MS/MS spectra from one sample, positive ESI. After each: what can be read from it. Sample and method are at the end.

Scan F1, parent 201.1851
	201.1859,100 "precursor"
	89.0592,29
	103.0759,22 "C5H11O2+ (loss of C7H14)"
	117.0905,13 "C6H13O2+ (loss of C6H12)"
	85.1013,11 "C6H13+ (loss of C6H12O2)"
	135.1013,6
	162.0119,6
	131.0960,6
	97.9924,5
	163.1525,5
	183.1773,5
	87.0441,5 "C4H7O2+ (loss of C8H18)"
	181.1619,4
	83.0482,4 "C5H7O+ (loss of C7H18O)"
	95.9442,4
	97.0982,4
	109.1033,4
	114.9779,4
	117.9533,4
	93.0299,3
	96.0883,3
	107.0863,3 "C8H11+ (loss of C4H14O2)"
	159.1377,3 "C9H19O2+ (loss of C3H6)"
	141.0760,3
	81.0687,3 "C6H9+ (loss of C6H16O2)"
	89.0334,3
	102.9688,3
	95.0816,3
	118.0912,3
	153.1272,3 "C10H17O+ (loss of C2H8O)"
	83.0697,3
	143.1035,3
	185.0197,2
	111.1141,2
	115.9991,2
	122.0576,2
Annotation: Likely formula C12H24O2 ([M+H]+, ion C12H25O2+). Likely class: Fatty Acyls. Elutes at 6.1 min.
Ranked candidates for C12H24O2 [M+H]+: Dodecanoic acid, CCCCCCCCCCCC(=O)O, p=30% | Methyl undecanoate, CCCCCCCCCCC(=O)OC, p=7% | not listed, p=63%

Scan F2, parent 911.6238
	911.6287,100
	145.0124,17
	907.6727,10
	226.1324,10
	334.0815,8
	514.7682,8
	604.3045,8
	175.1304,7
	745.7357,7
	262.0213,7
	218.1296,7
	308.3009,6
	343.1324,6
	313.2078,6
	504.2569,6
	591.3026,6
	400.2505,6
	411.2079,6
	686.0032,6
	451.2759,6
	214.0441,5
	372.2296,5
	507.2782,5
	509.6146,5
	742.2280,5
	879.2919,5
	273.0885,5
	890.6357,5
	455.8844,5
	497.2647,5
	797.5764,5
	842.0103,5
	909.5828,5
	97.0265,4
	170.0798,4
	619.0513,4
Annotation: The ion is C45H92NaO16+. This ion alone may not settle the call. Elutes at 6.2 min.

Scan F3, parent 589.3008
	299.1390,100 "C17H19N2O3+"
	180.1015,44 "C10H14NO2+"
	301.1562,39 "C17H21N2O3+"
	300.1421,26
	303.1702,23 "C17H23N2O3+"
	464.2222,17 "C31H30NO3+ (loss of C2H11N3O3)"
	297.1237,12 "C17H17N2O3+"
	124.0761,10 "C7H10NO+"
	304.1516,10 "C12H22N3O6+"
	343.1730,10
	589.3052,10 "precursor"
	240.1211,9
	164.0706,9 "C9H10NO2+"
	587.2903,8
	226.1121,7
	122.0592,6 "C7H8NO+"
	301.1056,6
	404.1938,6
	181.1011,5 "C14H13+"
	586.0424,5
	208.1171,5 "C8H18NO5+"
	465.2173,5
	144.0825,5
	194.9752,5
	343.1317,5
	196.0891,5
	197.0839,4
	284.8596,4
	303.1015,4 "C20H15O3+"
	587.2543,4
	177.0940,4
	226.9462,4
	459.2432,4 "C32H31N2O+ (loss of CH10N2O5)"
	587.4117,4
	282.1203,4
	299.0929,4
Annotation: [M+H]+ of C33H40N4O6; a weak lead is C=CC1=C(C)C(Cc2[nH]c(Cc3[nH]c(C=C4NC(=O)C(C)=C4CC)c(C)c3CCC(=O)O)c(CCC(=O)O)c2C)NC1=O or something close to it. Likely class: Tetrapyrroles and derivatives. Elutes at 6.2 min.

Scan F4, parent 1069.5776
	213.1105,100 "C11H17O4+"
	231.1231,86 "C11H19O5+"
	232.1245,18
	85.0292,15 "C4H5O2+"
	401.2845,15 "C29H37O+"
	123.0598,11
	291.0268,10
	353.9196,10
	508.2549,9
	783.6214,9
	83.0510,9
	446.2291,9
	478.1845,9
	967.3276,9
	1010.2648,8
	1066.4974,8
	111.0474,8
	589.9296,8
	429.9985,7
	129.0540,7 "C6H9O3+"
	163.0578,7
	271.9770,7
	443.2406,7
	147.9334,7
	267.1255,7
	759.4709,7 "C36H71O16+"
	834.5413,7
	913.1409,7
	466.9793,7 "C10H11O21+"
	623.8978,7
	921.4112,7
	377.1697,6
	1015.6259,6
	233.1259,6
	257.0988,6
	268.0654,6
Annotation: Best ion formula, uncertain: C51H89O23+. Elutes at 6.2 min.
Ranked candidates for C51H88O23 [M+H]+: Murucoidin I, CCCCCC1CCCCCCCCCC(=O)OC2C(OC(C)C(OC3OC(C)C(OC4OC(C)C(O)C(O)C4O)C(OC4OC(C)C(O)C(O)C4O)C3OC(=O)C(C)CC)C2O)OC2C(O1)OC(C)C(O)C2O, p=15% | CCCCCC1CCCCCCCCCC(=O)OC2C(O)C(OC(C)C2OC2OC(C)C(OC3OC(C)C(O)C(O)C3O)C(OC3OC(C)C(O)C(O)C3O)C2OC(=O)C(C)CC)OC2C(O1)OC(C)C(O)C2O, p=9% | Batataoside IV, CCCCCC1CCCCCCCCCC(=O)OC2C(O)C(OC(C)C2OC2OC(O)C(OC3OC(C)C(O)C(O)C3C)C(OC3OC(C)C(O)C(O)C3O)C2OC(=O)C(C)CC)OC2C(O1)OC(C)C(O)C2O, p=3% | not listed, p=73%

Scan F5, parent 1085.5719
	231.1215,100 "C11H19O5+"
	213.1111,85 "C11H17O4+"
	393.1746,27 "C17H29O10+"
	401.2881,16 "C22H41O6+"
	539.2280,15
	214.1134,14
	232.1249,12
	377.1770,12 "C24H25O4+"
	111.0432,9 "C6H7O2+"
	129.0551,9 "C6H9O3+"
	257.1068,7
	383.2823,7 "C22H39O5+"
	529.3315,7
	365.2646,6
	905.5530,6 "C46H81O17+ (loss of C5H8O7)"
	540.2483,6
	1067.5652,6 "C51H87O23+ (loss of H2O)"
	147.0680,5
	85.0634,5
	511.3189,4
	521.2269,4
	85.0271,4
	112.0491,4
	195.1130,4
	811.9834,4
	360.1723,4
	378.1877,3
	858.9588,3
	247.1247,3
	341.1545,3
	613.3934,3
	207.0690,3
	394.1802,3
	235.2003,3
	281.2157,3
	399.2806,3
Annotation: Likely formula C51H88O24 ([M+H]+, ion C51H89O24+). Likely class: Organooxygen compounds. This scan alone may not settle the call. Elutes at 6.3 min.

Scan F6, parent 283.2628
	247.2411,100 "C18H31+ (loss of 2 H2O)"
	265.2523,82 "C18H33O+ (loss of H2O)"
	135.1168,37 "C10H15+ (loss of C8H20O2)"
	83.0841,32
	139.1115,30 "C9H15O+ (loss of C9H20O)"
	177.1608,30
	125.0969,30 "C8H13O+ (loss of C10H22O)"
	167.1408,28
	111.1172,27 "C8H15+ (loss of C10H20O2)"
	95.0844,25 "C7H11+ (loss of C11H24O2)"
	149.1316,25 "C11H17+ (loss of C7H18O2)"
	266.2548,24
	97.1002,21 "C7H13+ (loss of C11H22O2)"
	163.1441,21
	97.0629,20
	181.1596,20 "C12H21O+ (loss of C6H14O)"
	157.1234,19 "C9H17O2+ (loss of C9H18)"
	121.1005,18 "C9H13+ (loss of C9H22O2)"
	93.0708,17 "C7H9+ (loss of C11H26O2)"
	129.0892,17
	209.1918,17
	123.1119,16
	283.2661,16 "precursor"
	205.1929,16
	223.2028,16
	81.0702,15 "C6H9+"
	137.1339,15
	191.1888,14
	169.1590,13 "C11H21O+ (loss of C7H14O)"
	86.1039,13
	107.0841,13
	153.1293,12
	171.1353,12
	85.1018,11 "C6H13+ (loss of C12H22O2)"
	125.1302,11
	185.1511,11
Annotation: A weak lead: FA 18:1, C18H34O2, [M+H]+. Elutes at 6.3 min.

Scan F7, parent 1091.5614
	1091.5667,100 "precursor"
	231.1239,10 "C11H19O5+"
	213.1127,9 "C11H17O4+"
	945.5018,7 "C45H78NaO19+ (loss of C6H10O4)"
	232.1252,4
	569.3291,3
	1087.6135,2
	682.7086,2
	377.1913,2
	693.3933,2 "C30H61O17+"
	443.1499,2
	232.2778,2
	295.1458,2
	946.5281,2
	547.3572,2
	826.4629,1
	1088.6138,1
	621.3350,1 "C26H53O16+"
	799.4435,1
	341.1561,1
	377.1183,1
	214.1119,1
	366.2761,1
	417.9763,1
	505.2128,1
	859.1170,1
	523.2612,1
	776.4568,1
	273.9949,1
	487.7420,1
	764.7307,1
	1086.2788,1
	1089.0367,1
	130.0558,1
	1088.3190,1
	135.1165,1 "C10H15+"
Annotation: Likely formula C51H88O23 ([M+Na]+, ion C51H88NaO23+). Likely class: Organooxygen compounds. This ion alone may not settle the call. Elutes at 6.3 min.

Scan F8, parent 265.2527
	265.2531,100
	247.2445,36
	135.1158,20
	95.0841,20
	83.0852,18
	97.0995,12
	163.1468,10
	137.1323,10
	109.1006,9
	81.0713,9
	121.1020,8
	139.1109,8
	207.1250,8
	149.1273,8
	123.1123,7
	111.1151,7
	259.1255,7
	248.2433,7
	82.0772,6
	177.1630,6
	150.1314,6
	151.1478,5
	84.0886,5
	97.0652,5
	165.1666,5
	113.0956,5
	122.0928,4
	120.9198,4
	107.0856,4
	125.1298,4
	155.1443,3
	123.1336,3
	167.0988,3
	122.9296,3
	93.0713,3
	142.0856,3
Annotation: The ion is C18H33O+. This scan alone may not settle the call. Elutes at 6.3 min.

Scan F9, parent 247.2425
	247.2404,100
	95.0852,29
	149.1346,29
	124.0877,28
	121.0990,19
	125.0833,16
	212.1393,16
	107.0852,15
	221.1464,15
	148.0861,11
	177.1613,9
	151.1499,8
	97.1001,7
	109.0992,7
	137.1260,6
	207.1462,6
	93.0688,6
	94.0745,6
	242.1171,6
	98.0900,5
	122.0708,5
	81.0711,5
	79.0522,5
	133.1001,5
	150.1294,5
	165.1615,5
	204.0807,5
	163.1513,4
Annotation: The ion is C18H31+. Elutes at 6.3 min.

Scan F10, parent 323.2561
	323.2554,100 "precursor"
	283.2637,15 "C18H35O2+ (loss of HNaO)"
	265.2527,11 "C18H33O+ (loss of H3NaO2)"
	247.2437,4 "C18H31+ (loss of H5NaO3)"
	149.1298,3
	227.2008,3 "C14H27O2+ (loss of C4H9NaO)"
	97.0618,3 "C4H10NaO+"
	83.0860,3 "C6H11+"
	181.1595,2 "C12H21O+ (loss of C6H15NaO2)"
	129.0909,2 "C7H13O2+ (loss of C11H23NaO)"
	195.1747,2 "C13H23O+ (loss of C5H13NaO2)"
	199.1685,2 "C12H23O2+ (loss of C6H13NaO)"
	163.1484,2 "C12H19+ (loss of C6H17NaO3)"
	121.0970,2
	125.1011,2
	111.0807,2 "C7H11O+"
	266.2592,2
	85.1019,2 "C6H13+"
	167.1437,2 "C11H19O+ (loss of C7H17NaO2)"
	139.1068,2
	265.2229,1
	153.0973,1
	83.0473,1 "C3H8NaO+"
	143.1049,1
	97.0997,1
	213.1835,1 "C13H25O2+ (loss of C5H11NaO)"
	81.0714,1
	135.1153,1
	110.1114,1
	191.1739,1
	310.9723,1
	157.1226,1 "C9H17O2+ (loss of C9H19NaO)"
	284.2721,1
	141.1631,1 "C10H21+ (loss of C8H15NaO3)"
	248.2457,1
	160.8037,1
Annotation: Best ion formula, uncertain: C18H36NaO3+. Elutes at 6.3 min.

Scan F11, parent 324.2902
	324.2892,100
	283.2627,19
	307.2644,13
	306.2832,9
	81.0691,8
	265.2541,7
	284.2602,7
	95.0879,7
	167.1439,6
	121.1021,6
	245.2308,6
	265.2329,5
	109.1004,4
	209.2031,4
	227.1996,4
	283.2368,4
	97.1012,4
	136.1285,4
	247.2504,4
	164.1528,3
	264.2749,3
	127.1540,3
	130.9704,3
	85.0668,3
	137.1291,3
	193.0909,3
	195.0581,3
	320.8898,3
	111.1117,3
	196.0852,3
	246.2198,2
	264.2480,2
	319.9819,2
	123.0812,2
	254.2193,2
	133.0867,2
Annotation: The ion is C20H38NO2+. Elutes at 6.4 min.

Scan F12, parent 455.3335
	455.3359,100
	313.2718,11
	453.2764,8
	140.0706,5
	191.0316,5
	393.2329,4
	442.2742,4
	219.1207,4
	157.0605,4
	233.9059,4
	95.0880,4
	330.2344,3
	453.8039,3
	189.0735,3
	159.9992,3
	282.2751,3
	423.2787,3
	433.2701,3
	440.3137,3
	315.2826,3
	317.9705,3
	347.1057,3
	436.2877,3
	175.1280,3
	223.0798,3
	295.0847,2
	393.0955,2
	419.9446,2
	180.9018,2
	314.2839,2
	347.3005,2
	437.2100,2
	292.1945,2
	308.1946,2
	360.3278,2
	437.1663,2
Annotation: Best ion formula, uncertain: C24H48NaO6+. This scan alone may not settle the call. Elutes at 6.4 min.

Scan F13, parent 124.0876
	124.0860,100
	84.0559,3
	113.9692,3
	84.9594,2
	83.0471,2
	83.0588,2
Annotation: The ion is C6H10N3+. Elutes at 6.5 min.

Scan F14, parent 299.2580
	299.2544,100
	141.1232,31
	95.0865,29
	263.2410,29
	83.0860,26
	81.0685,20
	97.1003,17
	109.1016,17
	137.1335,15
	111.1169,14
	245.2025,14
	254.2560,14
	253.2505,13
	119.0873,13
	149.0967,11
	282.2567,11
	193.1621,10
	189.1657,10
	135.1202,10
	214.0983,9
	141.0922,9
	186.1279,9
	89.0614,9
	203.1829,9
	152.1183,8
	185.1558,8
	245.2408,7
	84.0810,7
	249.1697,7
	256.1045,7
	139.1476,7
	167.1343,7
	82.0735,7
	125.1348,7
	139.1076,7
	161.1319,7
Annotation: By mass alone: 141.0922 C8H13O2+, 139.1476 C10H19+, 137.1335 C10H17+, 111.1169 C8H15+, 109.1016 C8H13+, 97.1003 C7H13+, 95.0865 C7H11+, 84.0810 C5H10N+, 83.0860 C6H11+. Possible markers: 84.0810 (lysine or pipecolate immonium). Elutes at 6.5 min.

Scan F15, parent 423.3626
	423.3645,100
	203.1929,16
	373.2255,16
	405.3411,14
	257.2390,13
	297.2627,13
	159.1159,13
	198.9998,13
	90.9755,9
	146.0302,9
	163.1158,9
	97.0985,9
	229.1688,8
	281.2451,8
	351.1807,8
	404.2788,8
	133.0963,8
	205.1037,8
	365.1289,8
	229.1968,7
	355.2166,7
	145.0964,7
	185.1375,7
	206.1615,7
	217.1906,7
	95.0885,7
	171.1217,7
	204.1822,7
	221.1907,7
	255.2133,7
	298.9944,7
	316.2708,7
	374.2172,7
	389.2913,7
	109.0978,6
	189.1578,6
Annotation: The ion is C30H47O+. This scan alone may not settle the call. Elutes at 6.5 min.

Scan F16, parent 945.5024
	945.5033,100 "precursor"
	231.1203,4 "C9H20NaO5+"
	213.1116,3
	941.5533,3
	214.1147,3
	377.1805,3
	569.3253,3
	844.4360,3
	799.4539,2 "C41H67O15+ (loss of C4H11NaO4)"
	483.2669,2
	147.0640,2 "C6H11O4+"
	843.4224,2
	482.3629,1
	337.2042,1
	671.1246,1
	232.1396,1
	314.1079,1
	417.1677,1
	440.2607,1
	109.0630,1 "C5H10NaO+"
	865.4056,1
	927.4484,1
	412.0544,1
	797.0197,1
	943.1011,1
	129.0544,1 "C6H9O3+"
	326.9804,1 "C6H8NaO14+"
	505.2204,1
	641.0673,1
	691.2714,1
	735.4043,1 "C32H63O18+"
	262.7880,1
	359.1619,1
	754.2394,1
	800.4212,1
	937.2872,1
Annotation: Likely formula C45H78O19 ([M+Na]+, ion C45H78NaO19+). This ion alone may not settle the call. Elutes at 6.5 min.

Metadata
Species: Homo sapiens
Instrument: impact
Clinical group: healthy
Time: day 2
Method: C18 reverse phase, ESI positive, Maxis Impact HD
Extract: ethanol-water (9:1)
Material: feces
Data set: Malawi Legume Study
